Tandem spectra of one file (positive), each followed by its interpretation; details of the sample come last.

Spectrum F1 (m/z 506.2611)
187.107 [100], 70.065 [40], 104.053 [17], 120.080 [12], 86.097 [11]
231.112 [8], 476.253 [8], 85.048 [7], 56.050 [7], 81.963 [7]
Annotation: Best ion formula, uncertain: C22H37N5NaO7+. Another ion of the same compound would help confirm this. tR 2.3 min.
Peaks:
  56.050: C3H6N+
  70.065: C4H8N+
  86.097: C5H12N+
  120.080: C8H10N+
  187.107: C8H15N2O3+

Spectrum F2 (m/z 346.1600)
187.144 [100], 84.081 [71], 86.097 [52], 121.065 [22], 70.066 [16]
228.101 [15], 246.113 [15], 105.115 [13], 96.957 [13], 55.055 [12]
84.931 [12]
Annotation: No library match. Candidate ion formulas, none certain: C14H24N3O7+ 0.56. Top candidate: [M+H]+ of C14H23N3O7. Under C14H24N3O7+: main product ions: 187.144 C9H19N2O2+, 121.065 C8H9O+, 86.097 C5H12N+, 84.081 C5H10N+, 70.066 C4H8N+, 55.055 C4H7+. tR 2.5 min.

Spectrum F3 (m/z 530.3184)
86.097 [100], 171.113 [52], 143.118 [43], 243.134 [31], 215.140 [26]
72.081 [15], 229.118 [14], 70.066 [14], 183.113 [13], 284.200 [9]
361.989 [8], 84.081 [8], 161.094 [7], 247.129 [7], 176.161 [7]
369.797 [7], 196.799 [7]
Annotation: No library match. No confident formula. Low-mass fragments fit 143.118 C7H15N2O+, 86.097 C5H12N+, 84.081 C5H10N+, 72.081 C4H10N+, 70.066 C4H8N+. tR 2.9 min.

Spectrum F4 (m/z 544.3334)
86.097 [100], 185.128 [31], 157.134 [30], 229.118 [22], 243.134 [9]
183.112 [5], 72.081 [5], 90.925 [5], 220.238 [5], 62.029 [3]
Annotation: Best ion formula, uncertain: C25H46N5O8+. tR 3.2 min.
Peaks:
  72.081: C4H10N+
  86.097: C5H12N+
  157.134: C8H17N2O+
  183.112: C9H15N2O2+
  185.128: C9H17N2O2+
  229.118: C10H17N2O4+
  243.134: C11H19N2O4+

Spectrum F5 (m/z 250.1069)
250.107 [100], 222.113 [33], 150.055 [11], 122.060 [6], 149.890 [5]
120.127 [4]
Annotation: Best ion formula, uncertain: C13H16NO4+. tR 3.4 min.
Peaks:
  122.060: C7H8NO+ loss of C6H8O3
  150.055: C8H8NO2+ loss of C5H8O2
  222.113: C12H16NO3+ loss of CO
  250.107: precursor
Structure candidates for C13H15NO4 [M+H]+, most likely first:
  1-(3,4-dimethoxyphenyl)-3-methylpyrrolidine-2,5-dione, COc1ccc(N2C(=O)CC(C)C2=O)cc1OC: 0.12
  COc1cc(C=O)cc2c1OC(C)(C)C(=O)N2C: 0.06
  Erinacerin M, CC(=O)c1cn2c(cc1=O)COC(=O)C2C(C)C: 0.04
  other: 0.78

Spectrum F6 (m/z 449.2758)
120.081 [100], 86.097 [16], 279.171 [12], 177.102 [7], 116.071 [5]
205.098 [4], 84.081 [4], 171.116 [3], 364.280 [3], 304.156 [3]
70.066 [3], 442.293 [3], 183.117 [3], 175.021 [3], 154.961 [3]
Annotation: Best ion formula, uncertain: C23H37N4O5+. This spectrum alone may not be enough to confirm it. tR 3.6 min.
Peaks:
  86.097: C5H12N+
  116.071: C5H10NO2+
  120.081: C8H10N+
  177.102: C10H13N2O+
  279.171: C15H23N2O3+ loss of C8H14N2O2

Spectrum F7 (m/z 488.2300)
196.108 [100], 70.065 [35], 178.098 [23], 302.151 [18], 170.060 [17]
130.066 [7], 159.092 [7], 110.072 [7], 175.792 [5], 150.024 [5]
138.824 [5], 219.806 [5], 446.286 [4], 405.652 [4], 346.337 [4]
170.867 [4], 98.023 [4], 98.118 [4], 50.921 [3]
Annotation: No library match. No confident formula. Low-mass fragments fit 159.092 C10H11N2+, 130.066 C9H8N+, 70.065 C4H8N+. tR 3.6 min.

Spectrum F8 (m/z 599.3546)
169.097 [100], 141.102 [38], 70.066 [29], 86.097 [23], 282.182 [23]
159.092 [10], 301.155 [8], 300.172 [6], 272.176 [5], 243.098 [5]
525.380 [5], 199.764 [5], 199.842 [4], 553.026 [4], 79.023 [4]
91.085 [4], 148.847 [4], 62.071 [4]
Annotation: [M+H]+ of C31H46N6O6; a weak lead is CCC(C)C(NC(=O)C(C)NC(=O)C1CCCN1C(=O)C(N)Cc1c[nH]c2ccccc12)C(=O)NC(CC(C)C)C(=O)O or something close to it. tR 3.7 min.
Peaks:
  70.066: C4H8N+
  86.097: C5H12N+
  141.102: C7H13N2O+
  159.092: C10H11N2+
  169.097: C8H13N2O2+
  272.176: C16H22N3O+
  282.182: C14H24N3O3+
  300.172: C17H22N3O2+
  301.155: C17H21N2O3+

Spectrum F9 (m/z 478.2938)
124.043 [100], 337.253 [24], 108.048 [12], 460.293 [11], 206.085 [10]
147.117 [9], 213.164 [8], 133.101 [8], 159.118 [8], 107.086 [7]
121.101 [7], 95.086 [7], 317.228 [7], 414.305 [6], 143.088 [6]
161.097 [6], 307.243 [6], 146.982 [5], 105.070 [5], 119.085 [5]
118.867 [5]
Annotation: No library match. No confident formula. Low-mass fragments fit 147.117 C11H15+, 133.101 C10H13+, 121.101 C9H13+, 107.086 C8H11+, 105.070 C8H9+, 95.086 C7H11+. tR 4.1 min.

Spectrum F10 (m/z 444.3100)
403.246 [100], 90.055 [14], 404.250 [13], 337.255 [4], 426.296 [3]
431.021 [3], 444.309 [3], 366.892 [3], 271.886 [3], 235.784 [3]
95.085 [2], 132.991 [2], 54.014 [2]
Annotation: Ion formula C27H42NO4+; adduct and structure open. A better scan would help confirm this. Much of the strong signal is not assigned to this ion. tR 4.1 min.

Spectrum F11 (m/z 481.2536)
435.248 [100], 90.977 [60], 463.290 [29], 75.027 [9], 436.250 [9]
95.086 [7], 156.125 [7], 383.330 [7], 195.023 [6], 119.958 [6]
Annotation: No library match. No confident formula. Neutral losses: CH2O2 to 435.248. Low-mass fragments fit 95.086 C7H11+. tR 5.4 min.

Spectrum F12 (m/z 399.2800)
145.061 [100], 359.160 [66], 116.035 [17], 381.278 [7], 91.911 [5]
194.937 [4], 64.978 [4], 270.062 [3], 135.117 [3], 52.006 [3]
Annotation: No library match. No confident formula. Low-mass fragments fit 145.061 C5H9N2O3+, 116.035 C4H6NO3+. tR 6.0 min.

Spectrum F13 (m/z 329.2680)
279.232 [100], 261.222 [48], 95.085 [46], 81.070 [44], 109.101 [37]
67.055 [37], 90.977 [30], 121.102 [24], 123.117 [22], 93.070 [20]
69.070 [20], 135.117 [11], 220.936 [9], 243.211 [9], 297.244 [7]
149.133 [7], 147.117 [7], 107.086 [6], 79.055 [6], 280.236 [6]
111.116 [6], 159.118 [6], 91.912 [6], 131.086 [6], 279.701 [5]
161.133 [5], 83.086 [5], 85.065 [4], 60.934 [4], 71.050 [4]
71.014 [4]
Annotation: Likely formula C19H36O4 ([M+H]+, ion C19H37O4+). tR 6.2 min.
Peaks:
  67.055: C5H7+
  69.070: C5H9+
  71.050: C4H7O+
  79.055: C6H7+
  81.070: C6H9+
  83.086: C6H11+
  85.065: C5H9O+
  93.070: C7H9+
  95.085: C7H11+
  107.086: C8H11+
  109.101: C8H13+
  111.116: C8H15+
  121.102: C9H13+
  123.117: C9H15+
  131.086: C10H11+ loss of C9H26O4
  135.117: C10H15+ loss of C9H22O4
  147.117: C11H15+ loss of C8H22O4
  149.133: C11H17+ loss of C8H20O4
  161.133: C12H17+ loss of C7H20O4
  243.211: C18H27+ loss of CH10O4
  261.222: C18H29O+ loss of CH8O3
  279.232: C18H31O2+ loss of CH6O2
  297.244: C18H33O3+ loss of CH4O

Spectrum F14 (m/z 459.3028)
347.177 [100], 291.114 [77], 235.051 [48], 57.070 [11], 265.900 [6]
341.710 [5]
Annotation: Likely formula C28H43O3P ([M+H]+, ion C28H44O3P+). Class: Benzene and substituted derivatives. tR 9.1 min.
Peaks:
  57.070: C4H9+
  235.051: C12H12O3P+
  291.114: C16H20O3P+ loss of C12H24
  347.177: C20H28O3P+ loss of C8H16
Structure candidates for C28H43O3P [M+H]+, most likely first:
  bis(2,4-ditert-butylphenyl) hydrogen phosphite, CC(C)(C)c1ccc(OP(O)Oc2ccc(C(C)(C)C)cc2C(C)(C)C)c(C(C)(C)C)c1: 0.49
  bis(3,5-ditert-butylphenyl) hydrogen phosphite, CC(C)(C)c1cc(OP(O)Oc2cc(C(C)(C)C)cc(C(C)(C)C)c2)cc(C(C)(C)C)c1: 0.03
  bis(3,4-ditert-butylphenyl) hydrogen phosphite, CC(C)(C)c1ccc(OP(O)Oc2ccc(C(C)(C)C)c(C(C)(C)C)c2)cc1C(C)(C)C: 0.03
  other: 0.45

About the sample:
Species: Rattus norvegicus
MS platform: Q Exactive
Preparation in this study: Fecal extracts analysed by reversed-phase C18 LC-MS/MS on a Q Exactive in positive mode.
Treatment: control diet
Material: feces
Dataset: ONR Primary - Rat - fecal
